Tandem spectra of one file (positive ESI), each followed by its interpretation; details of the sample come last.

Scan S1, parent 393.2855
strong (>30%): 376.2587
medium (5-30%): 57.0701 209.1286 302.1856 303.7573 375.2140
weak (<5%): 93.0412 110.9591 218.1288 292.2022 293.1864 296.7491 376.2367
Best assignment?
[M+NH4]+ of C21H33N3O3; best candidate, uncertain: CC(C)(C)C(=O)Nc1cc(NC(=O)C(C)(C)C)cc(NC(=O)C(C)(C)C)c1. Likely class: Benzene and substituted derivatives. The spectrum may be mixed. Eluted at 7.4 min. Energy setting: 40.
Fragment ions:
  57.0701 C4H9+
  209.1286 C11H17N2O2+
  218.1288 C12H16N3O+
  292.2022 C16H26N3O2+
  293.1864 C16H25N2O3+
  376.2587 C21H34N3O3+ (NH3 lost)
Possible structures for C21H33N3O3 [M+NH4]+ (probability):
  CC(C)(C)C(=O)Nc1cc(NC(=O)C(C)(C)C)cc(NC(=O)C(C)(C)C)c1 58%
  not listed 42%

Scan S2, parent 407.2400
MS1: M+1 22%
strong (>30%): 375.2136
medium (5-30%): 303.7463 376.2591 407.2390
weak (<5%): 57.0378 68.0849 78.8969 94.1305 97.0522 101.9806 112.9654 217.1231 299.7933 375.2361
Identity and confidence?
Ion formula probably C21H36NaO6+. Eluted at 7.4 min. Energy setting: 40.
Fragment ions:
  375.2136 C20H32NaO5+ (CH4O lost)
  407.2390 C21H36NaO6+ (precursor)

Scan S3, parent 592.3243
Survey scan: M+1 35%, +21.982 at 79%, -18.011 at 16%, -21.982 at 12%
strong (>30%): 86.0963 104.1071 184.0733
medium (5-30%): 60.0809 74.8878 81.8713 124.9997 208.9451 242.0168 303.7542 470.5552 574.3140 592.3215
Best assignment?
Tentatively 2-(prostaglandin H2)-glycero-3-phosphocholine, CCCCCC(O)C=CC1C2CC(OO2)C1CC=CCCCC(=O)OC(CO)COP(=O)([O-])OCC[N+](C)(C)C or a related isomer (C28H50NO10P, [M+H]+). Likely class: Fatty Acyls. Eluted at 7.3 min. Energy setting: 40.
Fragment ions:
  60.0809 C3H10N+
  86.0963 C5H12N+
  104.1071 C5H14NO+
  124.9997 C2H6O4P+
  574.3140 C28H49NO9P+ (H2O lost)
  592.3215 C28H51NO10P+ (precursor)
Possible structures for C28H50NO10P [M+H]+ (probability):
  2-(prostaglandin H2)-glycero-3-phosphocholine, CCCCCC(O)C=CC1C2CC(OO2)C1CC=CCCCC(=O)OC(CO)COP(=O)([O-])OCC[N+](C)(C)C 16%
  2-(prostaglandin E2)-glycero-3-phosphocholine, CCCCCC(O)C=CC1C(O)CC(=O)C1CC=CCCCC(=O)OC(CO)COP(=O)([O-])OCC[N+](C)(C)C 12%
  not listed 72%

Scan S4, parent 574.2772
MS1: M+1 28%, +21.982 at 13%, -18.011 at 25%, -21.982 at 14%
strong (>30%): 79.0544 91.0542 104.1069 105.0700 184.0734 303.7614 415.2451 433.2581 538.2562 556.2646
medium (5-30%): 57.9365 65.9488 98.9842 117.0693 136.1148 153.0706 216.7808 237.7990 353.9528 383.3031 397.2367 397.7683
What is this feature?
Losses from the precursor: 2 H2O to 538.2562, C2H8NO4P to 433.2581. Tentative formulas, best first: C27H45NO10P+ 0.56. Assuming C27H45NO10P+: peaks explained: 556.2646 C27H43NO9P+, 538.2562 C27H41NO8P+, 433.2581 C25H37O6+, 415.2451 C18H40O8P+, 397.2367 C25H33O4+, 153.0706 C12H9+, 117.0693 C9H9+, 105.0700 C8H9+, 104.1069 C5H14NO+, 98.9842 H4O4P+, 91.0542 C7H7+, 79.0544 C6H7+. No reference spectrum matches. Eluted at 7.3 min. Energy setting: 40.

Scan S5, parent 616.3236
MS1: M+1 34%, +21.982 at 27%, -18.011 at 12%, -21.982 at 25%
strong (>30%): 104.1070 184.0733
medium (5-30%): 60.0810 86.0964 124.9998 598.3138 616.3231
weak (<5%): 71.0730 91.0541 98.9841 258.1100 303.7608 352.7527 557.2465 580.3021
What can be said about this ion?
Tentatively the lipid LPC 22:6;O3 (C30H50NO10P, [M+H]+). Eluted at 7.3 min. Energy setting: 40.
Fragment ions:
  60.0810 C3H10N+
  86.0964 C5H12N+
  104.1070 C5H14NO+
  124.9998 C2H6O4P+
  598.3138 C30H49NO9P+ (H2O lost)
  616.3231 C30H51NO10P+ (precursor)

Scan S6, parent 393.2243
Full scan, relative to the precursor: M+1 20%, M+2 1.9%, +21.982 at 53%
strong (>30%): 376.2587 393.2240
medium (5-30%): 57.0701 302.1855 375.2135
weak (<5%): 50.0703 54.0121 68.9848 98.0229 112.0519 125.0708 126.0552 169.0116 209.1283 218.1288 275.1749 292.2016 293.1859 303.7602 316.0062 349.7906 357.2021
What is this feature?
Ion formula C20H34NaO6+; adduct and structure open. This scan alone may not settle the call. Eluted at 7.3 min. Energy setting: 40.

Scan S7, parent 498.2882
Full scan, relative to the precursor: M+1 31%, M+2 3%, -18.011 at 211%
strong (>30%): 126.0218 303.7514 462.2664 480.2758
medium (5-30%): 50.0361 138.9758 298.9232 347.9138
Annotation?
Tentatively Taurocholic acid, CC(CCC(=O)NCCS(=O)(=O)O)C1CCC2C3C(O)CC4CC(O)CCC4(C)C3CC(O)C12C or a related isomer (C26H45NO7S, [M+H-H2O]+). Likely class: Steroids and steroid derivatives. Eluted at 7.3 min. Energy setting: 40.
Fragment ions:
  126.0218 C2H8NO3S+
  462.2664 C26H40NO4S+ (2 H2O lost)
  480.2758 C26H42NO5S+ (H2O lost)

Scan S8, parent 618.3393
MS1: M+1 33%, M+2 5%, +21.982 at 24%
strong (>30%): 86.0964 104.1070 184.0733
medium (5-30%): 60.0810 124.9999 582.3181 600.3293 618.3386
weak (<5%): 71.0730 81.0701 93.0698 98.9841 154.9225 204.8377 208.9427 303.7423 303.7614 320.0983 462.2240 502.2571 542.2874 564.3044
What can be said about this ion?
C30H53NO10P+; most likely C30H52NO10P as [M+H]+. No structure assigned. Likely class: Glycerophospholipids. Eluted at 7.3 min. Energy setting: 40.
Fragment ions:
  60.0810 C3H10N+
  86.0964 C5H12N+
  104.1070 C5H14NO+
  124.9999 C2H6O4P+
  582.3181 C30H49NO8P+ (2 H2O lost)
  600.3293 C30H51NO9P+ (H2O lost)
  618.3386 C30H53NO10P+ (precursor)

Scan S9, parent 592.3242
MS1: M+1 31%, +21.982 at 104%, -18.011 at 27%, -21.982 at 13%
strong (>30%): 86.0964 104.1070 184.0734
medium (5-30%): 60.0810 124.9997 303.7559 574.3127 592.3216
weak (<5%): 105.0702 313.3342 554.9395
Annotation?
Tentatively 2-(prostaglandin H2)-glycero-3-phosphocholine, CCCCCC(O)C=CC1C2CC(OO2)C1CC=CCCCC(=O)OC(CO)COP(=O)([O-])OCC[N+](C)(C)C or a related isomer (C28H50NO10P, [M+H]+). Likely class: Fatty Acyls. Eluted at 7.4 min. Energy setting: 40.
Fragment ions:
  60.0810 C3H10N+
  86.0964 C5H12N+
  104.1070 C5H14NO+
  105.0702 C8H9+
  124.9997 C2H6O4P+
  574.3127 C28H49NO9P+ (H2O lost)
  592.3216 C28H51NO10P+ (precursor)
Possible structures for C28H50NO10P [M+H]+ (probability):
  2-(prostaglandin H2)-glycero-3-phosphocholine, CCCCCC(O)C=CC1C2CC(OO2)C1CC=CCCCC(=O)OC(CO)COP(=O)([O-])OCC[N+](C)(C)C 16%
  2-(prostaglandin E2)-glycero-3-phosphocholine, CCCCCC(O)C=CC1C(O)CC(=O)C1CC=CCCCC(=O)OC(CO)COP(=O)([O-])OCC[N+](C)(C)C 12%
  not listed 72%

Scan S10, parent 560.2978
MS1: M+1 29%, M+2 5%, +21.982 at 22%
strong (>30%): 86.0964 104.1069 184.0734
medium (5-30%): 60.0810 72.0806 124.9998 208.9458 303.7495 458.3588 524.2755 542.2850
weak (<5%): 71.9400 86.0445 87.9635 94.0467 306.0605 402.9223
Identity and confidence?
Ion formula probably C27H47NO9P+. The call may need more than this one scan. Eluted at 7.3 min. Energy setting: 40.
Fragment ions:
  60.0810 C3H10N+
  72.0806 C4H10N+
  86.0964 C5H12N+
  104.1069 C5H14NO+
  124.9998 C2H6O4P+
  524.2755 C27H43NO7P+ (2 H2O lost)

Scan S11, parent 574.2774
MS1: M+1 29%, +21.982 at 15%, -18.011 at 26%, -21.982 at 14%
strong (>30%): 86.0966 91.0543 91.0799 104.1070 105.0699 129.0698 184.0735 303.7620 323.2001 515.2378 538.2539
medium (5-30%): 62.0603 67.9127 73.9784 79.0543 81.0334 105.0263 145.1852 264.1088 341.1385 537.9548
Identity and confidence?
Low-mass fragments fit 129.0698 C10H9+, 105.0699 C8H9+, 104.1070 C5H14NO+, 91.0543 C7H7+, 86.0966 C5H12N+, 81.0334 C5H5O+, 79.0543 C6H7+, 62.0603 C2H8NO+. No formula scored well. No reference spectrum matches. Eluted at 7.4 min. Energy setting: 40.

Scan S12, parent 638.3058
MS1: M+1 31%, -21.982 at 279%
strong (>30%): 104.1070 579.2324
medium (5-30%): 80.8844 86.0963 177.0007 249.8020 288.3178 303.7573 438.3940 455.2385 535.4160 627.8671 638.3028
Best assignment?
Tentatively the lipid LPC 22:6;O3 (C30H50NO10P, [M+Na]+). This ion alone may not settle the call. Eluted at 7.4 min. Energy setting: 40.
Fragment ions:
  86.0963 C5H12N+
  104.1070 C5H14NO+
  177.0007 C3H6NaO7+
  579.2324 C27H41NaO10P+ (C3H9N lost)
  638.3028 C30H50NNaO10P+ (precursor)

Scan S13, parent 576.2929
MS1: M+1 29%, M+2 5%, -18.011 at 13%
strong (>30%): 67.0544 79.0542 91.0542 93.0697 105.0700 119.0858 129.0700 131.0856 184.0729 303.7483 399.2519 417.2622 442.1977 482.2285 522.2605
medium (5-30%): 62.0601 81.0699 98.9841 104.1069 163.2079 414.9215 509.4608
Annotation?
Losses from the precursor: 3 H2O to 522.2605. Low-mass fragments fit 131.0856 C10H11+, 129.0700 C10H9+, 119.0858 C9H11+, 105.0700 C8H9+, 104.1069 C5H14NO+, 93.0697 C7H9+, 91.0542 C7H7+, 81.0699 C6H9+, 79.0542 C6H7+, 67.0544 C5H7+, 62.0601 C2H8NO+. No formula scored well. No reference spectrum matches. Eluted at 7.2 min. Energy setting: 40.

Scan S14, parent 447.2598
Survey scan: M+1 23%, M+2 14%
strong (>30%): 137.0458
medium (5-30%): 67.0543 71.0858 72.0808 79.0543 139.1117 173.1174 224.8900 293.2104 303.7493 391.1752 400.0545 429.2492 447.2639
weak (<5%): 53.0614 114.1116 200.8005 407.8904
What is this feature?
Losses from the precursor: H2O to 429.2492. Tentative formulas, best first: C23H35N4O5+ 0.61. The first would be C23H34N4O5 as [M+H]+. Assuming C23H35N4O5+: main product ions: 429.2492 C23H33N4O4+, 293.2104 C18H29O3+, 173.1174 C9H17O3+, 139.1117 C9H15O+, 137.0458 C5H5N4O+, 79.0543 C6H7+, 72.0808 C4H10N+, 71.0858 C5H11+, 67.0543 C5H7+. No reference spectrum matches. Eluted at 7.4 min. Energy setting: 40.

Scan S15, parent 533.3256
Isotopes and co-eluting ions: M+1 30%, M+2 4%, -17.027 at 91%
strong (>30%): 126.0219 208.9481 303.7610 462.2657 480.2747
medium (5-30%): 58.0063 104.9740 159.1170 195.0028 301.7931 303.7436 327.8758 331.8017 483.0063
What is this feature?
Ion formula probably C26H49N2O7S+. Eluted at 7.2 min. Energy setting: 40.

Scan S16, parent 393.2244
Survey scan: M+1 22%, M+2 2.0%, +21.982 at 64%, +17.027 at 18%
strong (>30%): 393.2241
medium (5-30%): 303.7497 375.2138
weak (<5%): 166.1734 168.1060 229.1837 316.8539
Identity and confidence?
C20H34NaO6+; most likely C20H34O6 as [M+Na]+. No structure assigned. Eluted at 7.3 min. Energy setting: 40.
Fragment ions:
  375.2138 C20H32NaO5+ (H2O lost)
  393.2241 C20H34NaO6+ (precursor)
Possible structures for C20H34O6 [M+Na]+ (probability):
  6-keto-PGF1a, CCCCCC(O)C=CC1C(O)CC(O)C1CC(=O)CCCCC(=O)O 29%
  grayanotoxin III, CC1(O)CC23CC(O)C4(O)C(CC(O)C4(C)C)C(C)(O)C2CCC1C3O 3%
  Kalmanol, CC1(O)CC2(O)CC(O)C3(O)C(CC(O)C3(C)C)C(C)(O)C3CCC1C32 3%
  not listed 65%

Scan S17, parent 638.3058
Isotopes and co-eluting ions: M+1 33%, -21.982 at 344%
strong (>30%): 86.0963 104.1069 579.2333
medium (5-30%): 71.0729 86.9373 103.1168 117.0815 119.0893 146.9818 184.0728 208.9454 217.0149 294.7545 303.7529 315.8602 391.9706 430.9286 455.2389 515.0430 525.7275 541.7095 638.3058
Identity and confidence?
Tentatively the lipid LPC 22:6;O3 (C30H50NO10P, [M+Na]+). This ion alone may not settle the call. Eluted at 7.3 min. Energy setting: 40.
Fragment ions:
  86.0963 C5H12N+
  104.1069 C5H14NO+
  146.9818 C2H5NaO4P+
  208.9454 C2H3NaO8P+
  579.2333 C27H41NaO10P+ (C3H9N lost)
  638.3058 C30H50NNaO10P+ (precursor)

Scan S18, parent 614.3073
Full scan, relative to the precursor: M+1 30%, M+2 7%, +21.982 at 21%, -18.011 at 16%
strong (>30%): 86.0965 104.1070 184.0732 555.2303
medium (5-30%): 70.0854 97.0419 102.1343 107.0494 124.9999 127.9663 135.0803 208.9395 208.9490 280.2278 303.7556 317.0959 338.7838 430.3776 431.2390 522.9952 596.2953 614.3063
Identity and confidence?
Ion formula probably C30H49NO10P+. Likely class: Glycerophospholipids. This scan alone may not settle the call. Eluted at 7.4 min. Energy setting: 40.
Fragment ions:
  86.0965 C5H12N+
  104.1070 C5H14NO+
  107.0494 C7H7O+
  124.9999 C2H6O4P+
  135.0803 C9H11O+
  208.9490 C4H2O8P+
  280.2278 C17H30NO2+
  317.0959 C24H13O+
  431.2390 C18H40O9P+
  614.3063 C30H49NO10P+ (precursor)

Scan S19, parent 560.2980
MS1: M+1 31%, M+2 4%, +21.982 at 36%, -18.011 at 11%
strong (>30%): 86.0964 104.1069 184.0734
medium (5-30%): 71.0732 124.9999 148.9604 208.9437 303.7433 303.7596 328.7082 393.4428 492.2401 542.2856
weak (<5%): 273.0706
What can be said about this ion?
Ion formula probably C27H47NO9P+. The call may need more than this one scan. Eluted at 7.3 min. Energy setting: 40.
Fragment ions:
  86.0964 C5H12N+
  104.1069 C5H14NO+
  124.9999 C2H6O4P+
  542.2856 C27H45NO8P+ (H2O lost)

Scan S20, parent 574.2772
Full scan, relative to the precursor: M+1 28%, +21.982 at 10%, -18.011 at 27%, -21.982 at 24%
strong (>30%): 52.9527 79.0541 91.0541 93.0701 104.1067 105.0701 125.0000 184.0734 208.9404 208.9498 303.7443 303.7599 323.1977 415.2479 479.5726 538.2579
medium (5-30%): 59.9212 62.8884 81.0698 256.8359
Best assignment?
Losses from the precursor: 2 H2O to 538.2579. Low-mass fragments fit 105.0701 C8H9+, 104.1067 C5H14NO+, 93.0701 C7H9+, 91.0541 C7H7+, 81.0698 C6H9+, 79.0541 C6H7+. No formula scored well. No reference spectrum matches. Eluted at 7.2 min. Energy setting: 40.

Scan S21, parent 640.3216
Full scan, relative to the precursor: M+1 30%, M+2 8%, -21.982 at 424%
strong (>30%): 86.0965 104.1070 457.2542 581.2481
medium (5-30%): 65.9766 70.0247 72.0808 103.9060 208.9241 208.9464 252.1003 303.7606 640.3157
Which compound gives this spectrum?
Probably PC 22:4;O2, C30H52NO10P, as [M+Na]+. Eluted at 7.3 min. Energy setting: 40.
Fragment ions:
  72.0808 C4H10N+
  86.0965 C5H12N+
  104.1070 C5H14NO+
  208.9464 C2H3NaO8P+
  581.2481 C27H43NaO10P+ (C3H9N lost)
  640.3157 C30H52NNaO10P+ (precursor)

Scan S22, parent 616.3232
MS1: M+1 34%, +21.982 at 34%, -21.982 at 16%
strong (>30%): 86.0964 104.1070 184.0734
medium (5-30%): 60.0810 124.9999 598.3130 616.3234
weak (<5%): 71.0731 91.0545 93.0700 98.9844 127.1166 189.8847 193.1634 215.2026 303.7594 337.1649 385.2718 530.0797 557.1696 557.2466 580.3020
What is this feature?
Tentatively the lipid LPC 22:6;O3 (C30H50NO10P, [M+H]+). Eluted at 7.4 min. Energy setting: 40.
Fragment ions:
  60.0810 C3H10N+
  86.0964 C5H12N+
  104.1070 C5H14NO+
  124.9999 C2H6O4P+
  598.3130 C30H49NO9P+ (H2O lost)
  616.3234 C30H51NO10P+ (precursor)

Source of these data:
Species: Homo sapiens
Mass spectrometer: Thermo Q Exactive HF-X Orbitrap
This injection: method: reversed phase C18, positive mode; treatment: beta-glucan; material: monocytes (cultured cells); chromatography: Reversed phase; ACQUITY UPLC BEH C18 (100 x 2.1mm,1.7um); sample source: Cultured cells
Study: Lactate activates trained immunity by fueling the tricarboxylic acid cycle and regulating histone lactylation
